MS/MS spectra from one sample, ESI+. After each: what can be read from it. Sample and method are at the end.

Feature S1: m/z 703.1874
[153.0184]=88 [C7H5O4+]
[177.0186]=16 [C9H5O4+]
[179.0332]=16 [C9H7O4+]
[195.0293]=11 [C9H7O5+]
[219.0288]=13 [C11H7O5+]
[261.0397]=15 [C13H9O6+]
[285.1133]=23 [C17H17O4+]
[437.1235]=100 [C24H21O8+]
[455.1328]=17 [C24H23O9+]
[461.1239]=22 [C26H21O8+]
Annotation?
Tentative composition C33H35O17+. It comes off at 5.5 min.

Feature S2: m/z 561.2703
[93.0705]=16 [C7H9+]
[121.1016]=11 [C9H13+]
[125.0599]=16 [C7H9O2+]
[149.0963]=100 [C10H13O+]
[173.0964]=12 [C12H13O+]
[177.0547]=14 [C10H9O3+]
[187.1124]=16 [C13H15O+]
[205.1228]=15 [C13H17O2+]
[215.1076]=23 [C14H15O2+]
[233.1181]=15 [C14H17O3+]
Best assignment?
Tentative composition C30H41O10+. It comes off at 5.6 min.

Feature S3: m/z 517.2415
[135.1158]=1
[149.0960]=3 [C10H13O+]
[153.1280]=1 [C10H17O+]
[269.0848]=1
[309.0779]=1
[369.1520]=13 [C16H26NaO8+]
[405.1168]=10 [C18H22NaO9+]
[448.9057]=1
[517.2443]=100 [C26H38NaO9+ precursor]
Which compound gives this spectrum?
Tentative composition C26H38NaO9+. It comes off at 5.7 min.

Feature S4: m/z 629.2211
[79.9291]=4
[291.1202]=29 [C14H20NaO5+]
[333.9797]=5
[334.0132]=6 [C9H11NaO12+•]
[373.7243]=4
[379.1012]=21
[400.3391]=5
[458.3644]=5
[629.2201]=100 [C30H38NaO13+ precursor]
Annotation?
Tentative composition C30H38NaO13+. It comes off at 5.7 min.

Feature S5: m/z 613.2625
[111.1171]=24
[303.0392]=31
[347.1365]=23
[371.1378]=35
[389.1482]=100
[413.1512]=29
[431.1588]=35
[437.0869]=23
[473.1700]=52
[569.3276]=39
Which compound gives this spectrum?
Small ions: 111.1171 C8H15+. It comes off at 5.8 min.

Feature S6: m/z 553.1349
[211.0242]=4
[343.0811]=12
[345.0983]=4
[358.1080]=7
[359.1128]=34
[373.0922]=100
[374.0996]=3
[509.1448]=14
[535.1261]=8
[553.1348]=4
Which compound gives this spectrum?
Mass differences fit CO2 to 509.1448. Formula candidates: C29H29O7S2+ (score 0.10, explains 90%). It comes off at 6.1 min.

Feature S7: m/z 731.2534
[147.0443]=5 [C9H7O2+]
[205.9260]=4
[276.0647]=3
[499.7604]=4
[645.2559]=24
[650.7100]=4
[655.3982]=4
[687.2631]=100 [C33H44NaO14+ loss of CO2]
[731.2560]=34 [C34H44NaO16+ precursor]
Best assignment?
Tentative composition C34H44NaO16+. It comes off at 6.2 min.

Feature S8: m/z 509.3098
[201.0371]=9 [C6H10NaO6+]
[203.0529]=5 [C6H12NaO6+]
[261.1828]=3 [C15H26NaO2+]
[287.0376]=14
[289.0530]=19
[329.2449]=6 [C20H34NaO2+]
[331.2607]=23 [C20H36NaO2+]
[465.2464]=7 [C23H38NaO8+ loss of C3H8]
[491.2248]=9
[509.3094]=100 [C26H46NaO8+ precursor]
What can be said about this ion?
C26H46NaO8+; most likely C26H46O8 as [M+Na]+. No structure assigned. This scan alone may not settle the call. It comes off at 6.3 min.

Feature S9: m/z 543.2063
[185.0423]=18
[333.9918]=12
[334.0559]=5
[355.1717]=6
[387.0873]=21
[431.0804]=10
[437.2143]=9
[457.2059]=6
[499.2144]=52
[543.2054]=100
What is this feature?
Tentative composition C25H35O13+. This scan alone may not settle the call. It comes off at 6.3 min.

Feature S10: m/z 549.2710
[85.0290]=17 [C4H5O2+]
[109.0289]=13 [C6H5O2+]
[127.0391]=22 [C6H7O3+]
[145.0498]=9 [C6H9O4+]
[177.0888]=10
[255.2115]=9 [C19H27+]
[283.2055]=26 [C20H27O+]
[301.2166]=100 [C20H29O2+]
[333.9966]=10
[334.0358]=19
Best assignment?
Tentative composition C29H41O10+. It comes off at 6.4 min.

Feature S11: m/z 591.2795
[89.0602]=3 [C4H9O2+]
[245.0631]=4 [C8H14NaO7+]
[246.1968]=3
[271.1368]=3
[289.0529]=17 [C9H14NaO9+]
[333.9719]=6
[421.4830]=3
[547.2892]=16 [C28H44NaO9+ loss of CO2]
[573.2669]=6 [C29H42NaO10+ loss of H2O]
[591.2778]=100 [C29H44NaO11+ precursor]
What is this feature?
Ion formula C29H44NaO11+; adduct and structure open. This scan alone may not settle the call. It comes off at 6.5 min.

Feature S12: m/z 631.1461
[135.0441]=7 [C8H7O2+]
[153.0184]=14 [C7H5O4+]
[211.0239]=11 [C9H7O6+]
[213.0396]=29 [C9H9O6+]
[229.0350]=4 [C9H9O7+]
[268.1084]=4
[293.0810]=6 [C18H13O4+]
[461.1249]=7 [C26H21O8+]
[479.1342]=100 [C26H23O9+]
[631.1453]=18 [C33H27O13+ precursor]
Identity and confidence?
Tentative composition C33H27O13+. It comes off at 6.9 min.

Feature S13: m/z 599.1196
[152.0469]=2
[163.0392]=13 [C9H7O3+]
[257.0443]=2 [C14H9O5+]
[286.0472]=26 [C15H10O6+•]
[287.0550]=23 [C15H11O6+]
[334.0412]=2
[419.0759]=5 [C23H15O8+]
[421.0919]=1 [C23H17O8+]
[437.0870]=32 [C23H17O9+]
[599.1185]=100 [C32H23O12+ precursor]
What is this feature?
Tentative composition C32H23O12+. It comes off at 7.0 min.

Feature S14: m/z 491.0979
[135.0443]=15 [C8H7O2+]
[153.0184]=100 [C7H5O4+]
[160.0518]=17 [C10H8O2+•]
[161.0597]=13 [C10H9O2+]
[171.0291]=33 [C7H7O5+]
[179.0343]=14 [C9H7O4+]
[321.0747]=20 [C19H13O5+]
[334.0659]=12
[447.1075]=11 [C25H19O8+ loss of CO2]
[491.0966]=44 [C26H19O10+ precursor]
What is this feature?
Tentative composition C26H19O10+. It comes off at 7.0 min.

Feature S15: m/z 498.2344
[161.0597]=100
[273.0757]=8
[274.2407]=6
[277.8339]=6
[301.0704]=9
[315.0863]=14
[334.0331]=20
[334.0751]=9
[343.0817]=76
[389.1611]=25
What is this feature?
Unassigned. It comes off at 7.0 min.

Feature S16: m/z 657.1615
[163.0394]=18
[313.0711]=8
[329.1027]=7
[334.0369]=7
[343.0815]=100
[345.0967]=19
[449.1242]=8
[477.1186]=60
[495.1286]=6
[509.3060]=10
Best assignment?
Formula candidates: C23H33N2O20+ (score 0.20, explains 86%). It comes off at 7.2 min.

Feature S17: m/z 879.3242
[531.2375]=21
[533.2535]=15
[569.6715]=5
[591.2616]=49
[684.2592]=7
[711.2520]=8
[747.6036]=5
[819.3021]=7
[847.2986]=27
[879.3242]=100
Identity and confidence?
Mass differences fit CH4O to 847.2986, C2H4O2 to 819.3021. It comes off at 7.9 min.

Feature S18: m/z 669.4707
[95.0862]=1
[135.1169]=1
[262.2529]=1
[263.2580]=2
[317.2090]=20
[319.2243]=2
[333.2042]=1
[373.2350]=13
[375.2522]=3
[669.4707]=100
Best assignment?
Small ions: 135.1169 C10H15+, 95.0862 C7H11+. It comes off at 7.9 min.

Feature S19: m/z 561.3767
[249.1099]=27 [C12H18NaO4+]
[305.1363]=12 [C15H22NaO5+]
[313.2736]=2 [C19H37O3+]
[561.3764]=100 [C31H54NaO7+ precursor]
Annotation?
Tentative composition C31H54NaO7+. It comes off at 8.2 min.

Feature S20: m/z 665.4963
[95.0863]=1
[177.0882]=2 [C9H14NaO2+]
[207.0999]=1 [C10H16NaO3+]
[223.1301]=2 [C11H20NaO3+]
[253.1417]=1 [C12H22NaO4+]
[313.2752]=2 [C19H37O3+]
[352.2187]=1
[353.2300]=17 [C18H34NaO5+]
[409.2560]=14 [C21H38NaO6+]
[665.4974]=100 [C37H70NaO8+ precursor]
What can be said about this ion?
Tentative composition C37H70NaO8+. It comes off at 8.3 min.

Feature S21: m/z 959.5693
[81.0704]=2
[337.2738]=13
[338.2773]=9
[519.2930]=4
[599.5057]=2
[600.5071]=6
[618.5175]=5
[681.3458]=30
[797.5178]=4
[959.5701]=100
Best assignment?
Mass differences fit C6H10O5 to 797.5178. Small ions: 81.0704 C6H9+. It comes off at 8.3 min.

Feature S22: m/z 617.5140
[81.0705]=16 [C6H9+]
[95.0861]=16 [C7H11+]
[109.1016]=10 [C8H13+]
[121.1016]=9 [C9H13+]
[261.2217]=11 [C18H29O+]
[335.2583]=11 [C21H35O3+]
[339.2897]=17 [C21H39O3+]
[525.4669]=10 [C36H61O2+ loss of C3H8O3]
[599.5039]=19 [C39H67O4+ loss of H2O]
[617.5150]=100 [C39H69O5+ precursor]
What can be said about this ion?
Tentative composition C39H69O5+. It comes off at 8.4 min.

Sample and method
Sample origin: Mentha x piperita
Acquired on: Orbitrap Fusion
Study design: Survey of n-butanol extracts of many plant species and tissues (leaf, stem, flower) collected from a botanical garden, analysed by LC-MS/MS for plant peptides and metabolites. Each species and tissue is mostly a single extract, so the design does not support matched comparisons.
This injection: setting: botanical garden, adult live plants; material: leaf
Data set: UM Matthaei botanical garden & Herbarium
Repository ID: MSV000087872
